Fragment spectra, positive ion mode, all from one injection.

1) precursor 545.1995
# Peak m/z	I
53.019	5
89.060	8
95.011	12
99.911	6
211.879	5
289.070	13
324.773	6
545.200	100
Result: Tentative composition C26H34NaO11+. Estimated probability 0.79. RT 197 s.

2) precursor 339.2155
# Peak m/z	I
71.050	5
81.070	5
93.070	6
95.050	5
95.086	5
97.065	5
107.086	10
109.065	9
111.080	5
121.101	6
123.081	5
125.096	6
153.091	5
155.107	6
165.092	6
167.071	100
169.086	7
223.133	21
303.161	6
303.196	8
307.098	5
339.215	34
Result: Fragments: 223.133 C13H19O3+, 167.071 C9H11O3+. Ion C19H31O5+, likely [M+H]+ of C19H30O5; structure open. Estimated probability 0.88. RT 216 s.

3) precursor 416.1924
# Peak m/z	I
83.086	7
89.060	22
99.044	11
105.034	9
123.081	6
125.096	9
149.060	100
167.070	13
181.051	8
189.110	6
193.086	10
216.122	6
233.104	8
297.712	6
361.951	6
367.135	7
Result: Ion C19H30NO9+, likely [M+NH4]+ of C19H26O9; structure open. Class: Benzene and substituted derivatives. A better scan would help confirm this. Estimated probability 0.90. RT 222 s.
Candidates for C19H26O9 [M+NH4]+, with the chance of each: O=C(CCC(=O)OCCOCCOC(=O)c1ccccc1)OCCOCCO (in silico) 19%; none of these 81%

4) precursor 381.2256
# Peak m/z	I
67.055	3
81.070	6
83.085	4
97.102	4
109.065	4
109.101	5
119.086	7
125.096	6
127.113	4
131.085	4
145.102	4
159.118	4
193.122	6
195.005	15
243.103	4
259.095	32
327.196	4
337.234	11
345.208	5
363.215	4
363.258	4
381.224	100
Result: Neutral losses: H2O to 363.215. Tentative composition C19H34NaO6+. This ion alone may not settle the call. RT 282 s.

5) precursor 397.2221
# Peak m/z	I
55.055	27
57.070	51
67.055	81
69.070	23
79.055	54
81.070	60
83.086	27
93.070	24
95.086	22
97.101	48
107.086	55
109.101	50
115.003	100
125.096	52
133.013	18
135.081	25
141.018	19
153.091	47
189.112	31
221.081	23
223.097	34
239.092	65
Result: Ranked ion formulas (unconfirmed): C21H33O7+ 0.80. If C21H33O7+: peaks explained: 239.092 C12H15O5+, 115.003 C4H3O4+, 81.070 C6H9+, 67.055 C5H7+. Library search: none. RT 316 s.

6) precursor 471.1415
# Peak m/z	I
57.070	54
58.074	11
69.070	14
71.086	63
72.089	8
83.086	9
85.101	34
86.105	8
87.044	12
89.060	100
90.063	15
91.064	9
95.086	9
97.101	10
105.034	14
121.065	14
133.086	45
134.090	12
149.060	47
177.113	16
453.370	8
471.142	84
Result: Low-mass fragments fit 133.086 C6H13O3+, 121.065 C8H9O+, 89.060 C4H9O2+, 87.044 C4H7O2+, 85.101 C6H13+, 71.086 C5H11+, 69.070 C5H9+, 57.070 C4H9+. Ranked ion formulas (unconfirmed): C21H28O10P+ 0.12; C26H24NaO7+ 0.10. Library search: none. RT 337 s.

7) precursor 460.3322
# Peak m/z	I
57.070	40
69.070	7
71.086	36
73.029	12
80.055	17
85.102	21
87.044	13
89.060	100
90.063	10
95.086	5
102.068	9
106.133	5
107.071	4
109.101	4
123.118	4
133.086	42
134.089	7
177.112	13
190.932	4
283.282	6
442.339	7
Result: Low-mass fragments fit 133.086 C6H13O3+, 89.060 C4H9O2+, 87.044 C4H7O2+, 85.102 C6H13+, 73.029 C3H5O2+, 71.086 C5H11+, 69.070 C5H9+, 57.070 C4H9+. No confident formula. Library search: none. RT 354 s.

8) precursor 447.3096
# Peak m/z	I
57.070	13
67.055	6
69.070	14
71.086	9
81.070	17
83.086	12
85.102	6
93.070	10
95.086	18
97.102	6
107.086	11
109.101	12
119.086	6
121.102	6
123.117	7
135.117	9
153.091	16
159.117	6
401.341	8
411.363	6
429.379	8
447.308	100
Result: Low-mass fragments fit 153.091 C9H13O2+, 109.101 C8H13+, 107.086 C8H11+, 95.086 C7H11+, 83.086 C6H11+, 81.070 C6H9+, 69.070 C5H9+, 57.070 C4H9+. Ranked ion formulas (unconfirmed): C27H43O5+ 0.24. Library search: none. RT 371 s.

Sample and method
Organism: Homo sapiens
Mass spectrometer: Q Exactive
Study design: Swab samples from skin, nasal cavity, saliva and stool of a single patient with a Staphylococcus aureus device infection were profiled by untargeted metabolomics during bacteriophage therapy added to antibiotics. The design follows the patient over time to see whether metabolite profiles change during therapy.
This injection: extract: ethanol-water (1:1); treatment: bacteriophage therapy with antibiotics; method: C18 reverse phase, positive ESI, Q Exactive; material: skin swab; clinical group: Staphylococcus aureus device infection; time: day 32
Data set: Bacteriophage
MassIVE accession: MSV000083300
